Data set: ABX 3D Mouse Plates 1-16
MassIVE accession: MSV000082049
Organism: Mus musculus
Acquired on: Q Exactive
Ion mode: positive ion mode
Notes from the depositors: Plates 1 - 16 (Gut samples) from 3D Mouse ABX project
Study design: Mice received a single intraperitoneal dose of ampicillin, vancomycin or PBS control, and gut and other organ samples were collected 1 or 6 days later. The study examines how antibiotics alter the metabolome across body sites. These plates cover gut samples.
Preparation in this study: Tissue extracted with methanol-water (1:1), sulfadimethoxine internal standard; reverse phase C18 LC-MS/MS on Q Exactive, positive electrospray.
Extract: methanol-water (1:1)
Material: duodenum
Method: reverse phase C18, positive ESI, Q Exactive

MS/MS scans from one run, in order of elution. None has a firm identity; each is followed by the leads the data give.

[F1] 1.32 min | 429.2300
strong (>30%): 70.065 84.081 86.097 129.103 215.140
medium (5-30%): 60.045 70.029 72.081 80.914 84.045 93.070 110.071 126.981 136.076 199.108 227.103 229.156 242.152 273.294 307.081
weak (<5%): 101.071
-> Ion formula probably C17H34N4NaO7+. This ion alone may not settle the call. Estimated probability 0.50.
Peak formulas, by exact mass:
  60.045 C2H6NO+
  70.029 C3H4NO+
  70.065 C4H8N+
  72.081 C4H10N+
  84.045 C4H6NO+
  84.081 C5H10N+
  86.097 C5H12N+
  93.070 C7H9+
  101.071 C4H9N2O+
  110.071 C5H8N3+
  136.076 C8H10NO+
  199.108 C9H15N2O3+
  215.140 C10H19N2O3+
  227.103 C10H15N2O4+

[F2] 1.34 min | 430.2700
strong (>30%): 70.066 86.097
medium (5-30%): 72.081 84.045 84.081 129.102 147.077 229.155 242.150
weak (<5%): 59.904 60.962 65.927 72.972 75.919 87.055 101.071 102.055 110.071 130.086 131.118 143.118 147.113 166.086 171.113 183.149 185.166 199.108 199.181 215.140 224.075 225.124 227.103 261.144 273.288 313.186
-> Tentative formulas, best first: C24H36N3O4+, score 0.65. The first would be C24H35N3O4 as [M+H]+. If C24H36N3O4+: main product ions: 242.150 C11H20N3O3+, 229.155 C11H21N2O3+, 215.140 C10H19N2O3+, 199.108 C9H15N2O3+, 147.077 C5H11N2O3+, 131.118 C6H15N2O+, 86.097 C5H12N+, 84.081 C5H10N+, 84.045 C4H6NO+, 72.081 C4H10N+, 70.066 C4H8N+.

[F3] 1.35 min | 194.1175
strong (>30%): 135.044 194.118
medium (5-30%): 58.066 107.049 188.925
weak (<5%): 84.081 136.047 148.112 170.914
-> Tentatively (4-carboxyphenyl)methyl-trimethylazanium, C[N+](C)(C)Cc1ccc(C(=O)O)cc1 (C11H16NO2, [M]+). Estimated probability 0.57.
Peak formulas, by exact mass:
  58.066 C3H8N+
  107.049 C7H7O+ loss of C4H9NO
  135.044 C8H7O2+ loss of C3H9N
  194.118 C11H16NO2+ (precursor)
Chance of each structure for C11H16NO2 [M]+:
  57% (4-carboxyphenyl)methyl-trimethylazanium, C[N+](C)(C)Cc1ccc(C(=O)O)cc1
  6% (3-carboxyphenyl)methyl-trimethylazanium, C[N+](C)(C)Cc1cccc(C(=O)O)c1
  37% not listed
